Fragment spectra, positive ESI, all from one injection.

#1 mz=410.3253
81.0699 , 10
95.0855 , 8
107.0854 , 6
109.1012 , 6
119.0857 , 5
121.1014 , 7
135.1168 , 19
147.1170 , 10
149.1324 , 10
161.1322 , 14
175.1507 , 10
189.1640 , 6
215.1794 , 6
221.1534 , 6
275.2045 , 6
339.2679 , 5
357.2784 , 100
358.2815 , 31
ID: [M+NH4]+ of C24H40O4; probably Deoxycholic acid, CC(CCC(=O)O)C1CCC2C3CCC4CC(O)CCC4(C)C3CC(O)C12C or a near isomer. Estimated probability 0.84. RT 5.0 min.
Candidates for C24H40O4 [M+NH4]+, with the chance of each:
Deoxycholic acid, CC(CCC(=O)O)C1CCC2C3CCC4CC(O)CCC4(C)C3CC(O)C12C: 41%
Hyodeoxycholic acid, CC(CCC(=O)O)C1CCC2C3CC(O)C4CC(O)CCC4(C)C3CCC12C: 8%
ChenoDeoxyCholic acid, CC(CCC(=O)O)C1CCC2C3C(O)CC4CC(O)CCC4(C)C3CCC12C: 8%
CC(CCC(=O)O)C1CCC2C3CCC4CC(O)CCC4(C)C3C(O)CC12C: 4%
11beta,12beta-Dihydroxy-5beta-cholan-24-oic Acid, CC(CCC(=O)O)C1CCC2C3CCC4CCCCC4(C)C3C(O)C(O)C12C: 4%
none of these: 35%
Annotated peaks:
81.0699: C6H9+
95.0855: C7H11+
107.0854: C8H11+
109.1012: C8H13+
119.0857: C9H11+
121.1014: C9H13+
135.1168: C10H15+
147.1170: C11H15+
149.1324: C11H17+
161.1322: C12H17+
189.1640: C14H21+
215.1794: C16H23+ (loss of C8H21NO4)
221.1534: C14H21O2+ (loss of C10H23NO2)
339.2679: C24H35O+ (loss of H9NO3)
357.2784: C24H37O2+ (loss of 2 H2O + NH3)

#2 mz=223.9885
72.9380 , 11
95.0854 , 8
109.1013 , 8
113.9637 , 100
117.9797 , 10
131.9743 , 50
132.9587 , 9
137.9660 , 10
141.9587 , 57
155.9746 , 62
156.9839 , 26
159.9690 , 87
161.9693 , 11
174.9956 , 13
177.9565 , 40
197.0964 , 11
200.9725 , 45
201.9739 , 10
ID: Likely inorganic or metal-containing ion. Estimated probability 0.80. RT 5.0 min.

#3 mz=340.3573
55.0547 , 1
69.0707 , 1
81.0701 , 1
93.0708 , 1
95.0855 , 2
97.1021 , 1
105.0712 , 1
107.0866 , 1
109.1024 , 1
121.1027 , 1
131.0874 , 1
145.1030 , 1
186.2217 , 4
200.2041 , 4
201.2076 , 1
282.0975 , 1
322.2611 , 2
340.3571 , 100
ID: Likely formula C22H46NO ([M]+, ion C22H46NO+). This scan alone may not settle the call. Estimated probability 0.88. RT 5.0 min.
Candidates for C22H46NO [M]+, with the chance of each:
CCCCCCCCCC[N+](C)(C)CCCCCCCCC(C)=O (in silico): 19%
none of these: 81%
Annotated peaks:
55.0547: C4H7+
69.0707: C5H9+
81.0701: C6H9+
93.0708: C7H9+
95.0855: C7H11+
97.1021: C7H13+
107.0866: C8H11+
186.2217: C12H28N+ (loss of C10H18O)
340.3571: C22H46NO+ (precursor)

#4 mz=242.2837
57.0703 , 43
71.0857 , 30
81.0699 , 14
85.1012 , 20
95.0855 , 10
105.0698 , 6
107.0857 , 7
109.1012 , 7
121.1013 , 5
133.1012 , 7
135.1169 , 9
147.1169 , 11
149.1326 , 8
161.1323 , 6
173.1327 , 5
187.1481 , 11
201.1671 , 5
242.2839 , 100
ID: The ion is C16H36N+. This scan alone may not settle the call. RT 5.0 min.

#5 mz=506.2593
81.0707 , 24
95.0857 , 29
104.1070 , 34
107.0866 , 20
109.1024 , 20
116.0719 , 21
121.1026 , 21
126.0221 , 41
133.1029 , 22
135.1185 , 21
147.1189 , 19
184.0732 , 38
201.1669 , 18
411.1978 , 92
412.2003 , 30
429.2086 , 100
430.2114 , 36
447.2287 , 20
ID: By mass alone: 107.0866 C8H11+, 104.1070 C5H14NO+, 95.0857 C7H11+, 81.0707 C6H9+. Often a marker: 104.1070 (choline); isomers are possible. Formula: undetermined. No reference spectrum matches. RT 5.0 min.

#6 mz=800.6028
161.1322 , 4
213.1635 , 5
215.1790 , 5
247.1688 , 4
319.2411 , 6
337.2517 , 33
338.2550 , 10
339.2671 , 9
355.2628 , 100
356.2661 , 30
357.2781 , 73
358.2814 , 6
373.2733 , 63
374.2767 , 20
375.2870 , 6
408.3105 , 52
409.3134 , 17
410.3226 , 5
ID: Best ion formula, uncertain: C48H82NO8+. This ion alone may not settle the call. Estimated probability 0.78. RT 5.1 min.
Annotated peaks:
161.1322: C12H17+
213.1635: C16H21+
215.1790: C16H23+
247.1688: C16H23O2+
319.2411: C24H31+
337.2517: C24H33O+
339.2671: C24H35O+
355.2628: C24H35O2+
357.2781: C24H37O2+
373.2733: C24H37O3+
375.2870: C24H39O3+
408.3105: C24H42NO4+

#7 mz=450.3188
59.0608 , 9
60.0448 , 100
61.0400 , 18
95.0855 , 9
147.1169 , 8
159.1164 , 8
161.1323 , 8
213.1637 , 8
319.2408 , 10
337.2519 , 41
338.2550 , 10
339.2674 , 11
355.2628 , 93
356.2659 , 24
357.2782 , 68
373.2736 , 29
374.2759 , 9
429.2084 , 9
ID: Best ion formula, uncertain: C26H44NO5+. Estimated probability 0.90. RT 5.1 min.
Annotated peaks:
95.0855: C7H11+
147.1169: C11H15+
159.1164: C12H15+
161.1323: C12H17+
213.1637: C16H21+
319.2408: C24H31+ (loss of C2H13NO5)
337.2519: C24H33O+ (loss of C2H11NO4)
339.2674: C24H35O+ (loss of C2H9NO4)
355.2628: C24H35O2+ (loss of C2H9NO3)
357.2782: C24H37O2+ (loss of C2H7NO3)
373.2736: C24H37O3+ (loss of C2H7NO2)

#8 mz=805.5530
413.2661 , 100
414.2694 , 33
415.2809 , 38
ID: Likely formula C48H78O8 ([M+Na]+, ion C48H78NaO8+). This ion alone may not settle the call. Estimated probability 0.70. RT 5.1 min.
Annotated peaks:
415.2809: C24H40NaO4+

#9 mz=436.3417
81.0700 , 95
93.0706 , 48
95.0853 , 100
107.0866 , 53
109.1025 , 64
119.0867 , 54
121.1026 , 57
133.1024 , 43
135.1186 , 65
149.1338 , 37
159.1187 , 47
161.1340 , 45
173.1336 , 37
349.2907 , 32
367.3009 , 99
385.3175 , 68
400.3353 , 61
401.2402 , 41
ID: Best ion formula, uncertain: C26H46NO4+. RT 5.1 min.

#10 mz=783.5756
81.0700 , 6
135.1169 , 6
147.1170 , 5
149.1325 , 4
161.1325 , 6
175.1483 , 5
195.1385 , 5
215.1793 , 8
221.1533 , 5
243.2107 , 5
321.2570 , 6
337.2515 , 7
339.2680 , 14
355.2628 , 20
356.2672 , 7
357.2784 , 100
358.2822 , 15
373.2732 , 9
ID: Tentatively CC(CCC(=O)O)C1CCC2C3C(O)CC4CC(OC(=O)CCC(C)C5CCC6C7C(O)CC8CC(O)CCC8(C)C7CC(O)C56C)CCC4(C)C3CCC12C or a related isomer (C48H78O8, [M+H]+). Estimated probability 0.51. RT 5.1 min.
Candidates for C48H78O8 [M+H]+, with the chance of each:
CC(CCC(=O)O)C1CCC2C3C(O)CC4CC(OC(=O)CCC(C)C5CCC6C7C(O)CC8CC(O)CCC8(C)C7CC(O)C56C)CCC4(C)C3CCC12C: 38%
CC(CCC(=O)OC1CCC2(C)C(C1)CC(O)C1C2CC(O)C2(C)C(C(C)CCC(=O)O)CCC12)C1CCC2C3CCC4CC(O)CCC4(C)C3CC(O)C12C: 10%
CC(CCC(=O)OC1CCC2(C)C(C1)CC(O)C1C2CC(O)C2(C)C(C(C)CCC(=O)O)CCC12)C1CCC2C3C(O)CC4CC(O)CCC4(C)C3CCC12C: 7%
none of these: 45%
Annotated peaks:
81.0700: C6H9+
135.1169: C10H15+
147.1170: C11H15+
149.1325: C11H17+
161.1325: C12H17+
175.1483: C13H19+
195.1385: C12H19O2+
215.1793: C16H23+
221.1533: C14H21O2+
243.2107: C18H27+
321.2570: C24H33+
337.2515: C24H33O+
339.2680: C24H35O+
355.2628: C24H35O2+
357.2784: C24H37O2+
373.2732: C24H37O3+

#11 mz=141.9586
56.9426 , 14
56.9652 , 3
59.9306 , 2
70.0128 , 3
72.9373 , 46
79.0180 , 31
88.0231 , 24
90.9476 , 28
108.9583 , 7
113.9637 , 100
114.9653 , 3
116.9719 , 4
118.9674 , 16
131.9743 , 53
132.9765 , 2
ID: Likely inorganic or metal-containing ion. Estimated probability 0.80. RT 5.1 min.

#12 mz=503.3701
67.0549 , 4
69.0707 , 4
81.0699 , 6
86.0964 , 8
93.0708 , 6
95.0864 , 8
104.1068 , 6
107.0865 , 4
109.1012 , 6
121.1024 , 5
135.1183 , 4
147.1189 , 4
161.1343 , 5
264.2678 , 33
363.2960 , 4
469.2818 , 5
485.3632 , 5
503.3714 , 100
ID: By mass alone: 109.1012 C8H13+, 107.0865 C8H11+, 104.1068 C5H14NO+, 95.0864 C7H11+, 93.0708 C7H9+, 86.0964 C5H12N+, 81.0699 C6H9+, 69.0707 C5H9+, 67.0549 C5H7+. Often a marker: 104.1068 (choline); isomers are possible. Formula: undetermined. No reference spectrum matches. RT 5.1 min.

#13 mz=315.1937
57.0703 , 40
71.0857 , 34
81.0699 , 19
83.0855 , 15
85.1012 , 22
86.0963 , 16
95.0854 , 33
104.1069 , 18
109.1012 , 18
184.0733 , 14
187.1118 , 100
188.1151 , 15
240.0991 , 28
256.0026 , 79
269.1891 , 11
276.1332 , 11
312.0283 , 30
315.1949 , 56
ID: Losses from the precursor: CH2O2 to 269.1891. By mass alone: 109.1012 C8H13+, 104.1069 C5H14NO+, 95.0854 C7H11+, 86.0963 C5H12N+, 85.1012 C6H13+, 83.0855 C6H11+, 81.0699 C6H9+, 71.0857 C5H11+, 57.0703 C4H9+. Often a marker: 104.1069 (choline); isomers are possible. Formula: undetermined. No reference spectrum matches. RT 5.2 min.

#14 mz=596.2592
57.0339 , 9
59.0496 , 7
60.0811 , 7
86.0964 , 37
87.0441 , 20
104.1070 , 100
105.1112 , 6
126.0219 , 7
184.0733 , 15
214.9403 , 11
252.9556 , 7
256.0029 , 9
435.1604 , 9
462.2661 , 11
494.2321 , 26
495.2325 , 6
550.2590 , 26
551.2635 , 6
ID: Best ion formula, uncertain: C26H46NO10S2+. This scan alone may not settle the call. Estimated probability 0.71. RT 5.2 min.
Candidates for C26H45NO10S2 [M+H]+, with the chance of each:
3-Sulfocholyltaurine, CC(CCC(=O)NCCS(=O)(=O)O)C1CCC2C3C(O)CC4CC(OS(=O)(=O)O)CCC4(C)C3CC(O)C12C: 11%
CC(CCC(=O)NCCS(=O)(=O)O)C1CCC2C3C(OS(=O)(=O)O)CC4CC(O)CCC4(C)C3CC(O)C12C: 6%
CC(CCC(=O)NCCS(=O)(=O)O)C1CCC2C3C(OS(=O)(=O)O)C(O)C4CC(O)CCC4(C)C3CCC12C: 3%
none of these: 80%
Annotated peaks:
57.0339: C3H5O+
59.0496: C3H7O+
60.0811: C3H10N+
86.0964: C5H12N+
87.0441: C4H7O2+
104.1070: C5H14NO+
126.0219: C2H8NO3S+
184.0733: C9H12O4+•
494.2321: C26H38O7S+•

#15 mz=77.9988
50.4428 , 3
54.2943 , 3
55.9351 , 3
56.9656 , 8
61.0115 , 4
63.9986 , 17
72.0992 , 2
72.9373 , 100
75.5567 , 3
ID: Likely inorganic or metal-containing ion. This scan alone may not settle the call. Estimated probability 0.77. RT 5.2 min.

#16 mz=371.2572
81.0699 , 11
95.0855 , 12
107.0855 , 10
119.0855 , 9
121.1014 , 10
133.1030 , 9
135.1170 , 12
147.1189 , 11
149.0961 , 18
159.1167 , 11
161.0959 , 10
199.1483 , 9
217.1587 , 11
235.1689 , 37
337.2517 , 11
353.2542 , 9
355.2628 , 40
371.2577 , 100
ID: The ion is C24H35O3+. Likely class: Steroids and steroid derivatives. Estimated probability 1.00. RT 5.3 min.
Annotated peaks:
81.0699: C6H9+
95.0855: C7H11+
107.0855: C8H11+
119.0855: C9H11+
121.1014: C9H13+
135.1170: C10H15+
149.0961: C10H13O+
159.1167: C12H15+
161.0959: C11H13O+
199.1483: C15H19+ (loss of C9H16O3)
217.1587: C15H21O+ (loss of C9H14O2)
235.1689: C15H23O2+ (loss of C9H12O)
371.2577: C24H35O3+ (precursor)

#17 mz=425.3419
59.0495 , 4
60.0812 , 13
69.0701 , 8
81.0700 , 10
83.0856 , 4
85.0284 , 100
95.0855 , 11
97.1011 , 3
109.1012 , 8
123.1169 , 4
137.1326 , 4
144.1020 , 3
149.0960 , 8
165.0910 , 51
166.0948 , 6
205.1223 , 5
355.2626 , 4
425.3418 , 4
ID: Tentatively alpha-Tocotrienol, CC(C)=CCCC(C)=CCCC(C)=CCCC1(C)CCc2c(C)c(O)c(C)c(C)c2O1 or a related isomer (C29H44O2, [M+H]+). Estimated probability 0.52. RT 5.3 min.
Candidates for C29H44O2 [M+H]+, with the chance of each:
alpha-Tocotrienol, CC(C)=CCCC(C)=CCCC(C)=CCCC1(C)CCc2c(C)c(O)c(C)c(C)c2O1: 42%
C=C(CCC=C(C)CCC=C(C)CCC=C(C)C)CCc1c(C)c(O)c(C)c(C)c1O: 6%
C=CC(=C(C)CCC=C(C)CCCC(C)C)C1(C)CCc2c(C)c(O)c(C)c(C)c2O1: 4%
none of these: 48%
Annotated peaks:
69.0701: C5H9+
81.0700: C6H9+
83.0856: C6H11+
85.0284: C4H5O2+
95.0855: C7H11+
109.1012: C8H13+
123.1169: C9H15+
149.0960: C10H13O+
165.0910: C10H13O2+
205.1223: C13H17O2+
425.3418: C29H45O2+ (precursor)

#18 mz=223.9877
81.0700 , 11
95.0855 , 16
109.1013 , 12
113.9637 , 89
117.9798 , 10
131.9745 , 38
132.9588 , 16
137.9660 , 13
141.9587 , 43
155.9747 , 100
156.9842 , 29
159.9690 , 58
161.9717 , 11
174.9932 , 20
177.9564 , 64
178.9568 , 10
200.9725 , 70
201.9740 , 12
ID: Likely inorganic or metal-containing ion. Estimated probability 0.80. RT 5.3 min.

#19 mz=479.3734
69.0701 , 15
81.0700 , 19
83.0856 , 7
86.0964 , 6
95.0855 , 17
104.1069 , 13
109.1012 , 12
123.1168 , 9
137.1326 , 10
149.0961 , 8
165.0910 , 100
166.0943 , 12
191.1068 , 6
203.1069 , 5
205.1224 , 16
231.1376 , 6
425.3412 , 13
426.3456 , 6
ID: Tentatively Cc1c(C)c2c(c(C)c1O)CCC(C)(CCCC(C)CCCC(C)(O)CCC(O)C(C)(C)O)O2 or a related isomer (C29H50O5, [M+H]+). Estimated probability 0.51. RT 5.3 min.
Candidates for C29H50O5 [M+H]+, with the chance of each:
Cc1c(C)c2c(c(C)c1O)CCC(C)(CCCC(C)CCCC(C)(O)CCC(O)C(C)(C)O)O2: 12%
CCC(O)C(O)CCC(C)(O)CCCC(C)CCCC1(C)CCc2c(C)c(O)c(C)c(C)c2O1: 6%
Cc1c(C)c2c(c(C)c1O)CCC(C)(CCCC(CO)CCCC(CO)CCCC(C)CO)O2: 4%
none of these: 78%
Annotated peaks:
69.0701: C5H9+
81.0700: C6H9+
83.0856: C6H11+
95.0855: C7H11+
109.1012: C8H13+
123.1168: C9H15+
137.1326: C10H17+
149.0961: C10H13O+
165.0910: C10H13O2+
191.1068: C12H15O2+
203.1069: C13H15O2+
205.1224: C13H17O2+
231.1376: C15H19O2+
425.3412: C29H45O2+ (loss of 3 H2O)

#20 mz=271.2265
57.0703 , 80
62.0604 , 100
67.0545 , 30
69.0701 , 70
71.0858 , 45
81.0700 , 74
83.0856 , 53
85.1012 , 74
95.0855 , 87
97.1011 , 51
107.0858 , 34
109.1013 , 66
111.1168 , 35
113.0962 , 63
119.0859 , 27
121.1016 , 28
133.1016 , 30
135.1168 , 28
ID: Likely formula C16H30O3 ([M+H]+, ion C16H31O3+). Estimated probability 0.94. RT 5.3 min.
Candidates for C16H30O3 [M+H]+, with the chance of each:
10-keto palmitic acid, CCCCCCC(=O)CCCCCCCCC(=O)O: 30%
none of these: 70%
Annotated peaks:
57.0703: C4H9+
67.0545: C5H7+
69.0701: C5H9+
71.0858: C5H11+
81.0700: C6H9+ (loss of C10H22O3)
83.0856: C6H11+ (loss of C10H20O3)
85.1012: C6H13+ (loss of C10H18O3)
95.0855: C7H11+ (loss of C9H20O3)
97.1011: C7H13+ (loss of C9H18O3)
107.0858: C8H11+ (loss of C8H20O3)
109.1013: C8H13+ (loss of C8H18O3)
111.1168: C8H15+ (loss of C8H16O3)
113.0962: C7H13O+ (loss of C9H18O2)
119.0859: C9H11+ (loss of C7H20O3)
121.1016: C9H13+ (loss of C7H18O3)
133.1016: C10H13+ (loss of C6H18O3)
135.1168: C10H15+ (loss of C6H16O3)

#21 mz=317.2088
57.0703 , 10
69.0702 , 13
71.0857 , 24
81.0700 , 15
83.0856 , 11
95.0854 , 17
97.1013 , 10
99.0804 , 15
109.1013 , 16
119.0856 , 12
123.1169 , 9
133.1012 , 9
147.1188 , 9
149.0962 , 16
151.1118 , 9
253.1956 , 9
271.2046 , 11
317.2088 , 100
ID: Likely formula C18H30O3 ([M+Na]+, ion C18H30NaO3+). Estimated probability 0.75. RT 5.3 min.
Annotated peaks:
57.0703: C4H9+
69.0702: C5H9+
71.0857: C5H11+
81.0700: C6H9+
83.0856: C6H11+
95.0854: C7H11+
97.1013: C7H13+
99.0804: C6H11O+
109.1013: C8H13+
119.0856: C9H11+ (loss of C9H19NaO3)
123.1169: C9H15+ (loss of C9H15NaO3)
133.1012: C10H13+ (loss of C8H17NaO3)
149.0962: C10H13O+ (loss of C8H17NaO2)
151.1118: C10H15O+ (loss of C8H15NaO2)
271.2046: C17H28NaO+ (loss of CH2O2)
317.2088: C18H30NaO3+ (precursor)

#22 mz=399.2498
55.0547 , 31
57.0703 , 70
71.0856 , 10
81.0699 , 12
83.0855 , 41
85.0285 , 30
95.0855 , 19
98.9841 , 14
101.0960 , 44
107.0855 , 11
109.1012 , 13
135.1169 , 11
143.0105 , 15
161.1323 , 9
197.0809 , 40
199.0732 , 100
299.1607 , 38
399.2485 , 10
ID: [M+H]+ of C18H39O7P; best candidate, uncertain: Tri(butoxyethyl)phosphate, CCCCOCCOP(=O)(OCCOCCCC)OCCOCCCC. Estimated probability 0.67. RT 5.4 min.
Candidates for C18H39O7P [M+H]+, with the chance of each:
Tri(butoxyethyl)phosphate, CCCCOCCOP(=O)(OCCOCCCC)OCCOCCCC: 67%
tris[2-(2-methylpropoxy)ethyl] phosphate, CC(C)COCCOP(=O)(OCCOCC(C)C)OCCOCC(C)C: 3%
tris(2-butan-2-yloxyethyl) phosphate, CCC(C)OCCOP(=O)(OCCOC(C)CC)OCCOC(C)CC: 3%
none of these: 27%
Annotated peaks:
55.0547: C4H7+
57.0703: C4H9+
71.0856: C5H11+
81.0699: C6H9+
83.0855: C6H11+
85.0285: C4H5O2+
95.0855: C7H11+
98.9841: H4O4P+
101.0960: C6H13O+
107.0855: C8H11+
109.1012: C8H13+
135.1169: C10H15+
143.0105: C2H8O5P+
161.1323: C12H17+
197.0809: C10H13O4+
199.0732: C6H16O5P+
299.1607: C12H28O6P+ (loss of C6H12O)
399.2485: C18H40O7P+ (precursor)

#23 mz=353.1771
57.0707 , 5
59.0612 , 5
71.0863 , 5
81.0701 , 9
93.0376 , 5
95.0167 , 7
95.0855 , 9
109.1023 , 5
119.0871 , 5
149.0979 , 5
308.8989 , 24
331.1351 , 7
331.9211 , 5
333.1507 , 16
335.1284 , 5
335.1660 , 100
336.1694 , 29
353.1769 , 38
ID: Losses from the precursor: H2O to 335.1660. By mass alone: 109.1023 C8H13+, 95.0855 C7H11+, 81.0701 C6H9+, 57.0707 C4H9+. Formula: undetermined. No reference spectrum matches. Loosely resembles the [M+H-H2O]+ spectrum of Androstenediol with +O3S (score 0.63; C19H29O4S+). RT 5.4 min.

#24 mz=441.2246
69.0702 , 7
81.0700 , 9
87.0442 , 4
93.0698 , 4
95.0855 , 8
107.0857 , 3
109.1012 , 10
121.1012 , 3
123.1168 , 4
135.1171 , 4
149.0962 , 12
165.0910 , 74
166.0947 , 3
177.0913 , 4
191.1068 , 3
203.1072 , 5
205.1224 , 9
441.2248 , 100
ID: Likely formula C24H34O6 ([M+Na]+, ion C24H34NaO6+). Likely class: Prenol lipids. This ion alone may not settle the call. Estimated probability 0.80. RT 5.4 min.
Annotated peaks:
69.0702: C5H9+
81.0700: C6H9+
87.0442: C4H7O2+
93.0698: C7H9+
95.0855: C7H11+
107.0857: C8H11+
109.1012: C8H13+
121.1012: C9H13+
123.1168: C9H15+
135.1171: C10H15+
149.0962: C10H13O+
165.0910: C10H13O2+
177.0913: C11H13O2+
203.1072: C13H15O2+
205.1224: C13H17O2+
441.2248: C24H34NaO6+ (precursor)

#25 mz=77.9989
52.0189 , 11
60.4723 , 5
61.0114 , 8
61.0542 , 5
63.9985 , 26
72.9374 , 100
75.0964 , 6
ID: Likely inorganic or metal-containing ion. This scan alone may not settle the call. Estimated probability 0.76. RT 5.4 min.

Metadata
Species: Mus musculus
MS platform: Q-Exactive
Preparation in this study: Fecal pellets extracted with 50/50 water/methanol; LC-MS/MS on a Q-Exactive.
Latitude and longitude as deposited: 32.84 N, 117.26 W
Medium: high-fat diet
Setting: On counter
Time: collection 8
Material: feces
Treatment: room air control
Cage: 3
Genotype: LDLR knockout
Dose: 8 weeks
Extract: 50/50 water/methanol
Data set: Mouse Fecal Metabolites
MassIVE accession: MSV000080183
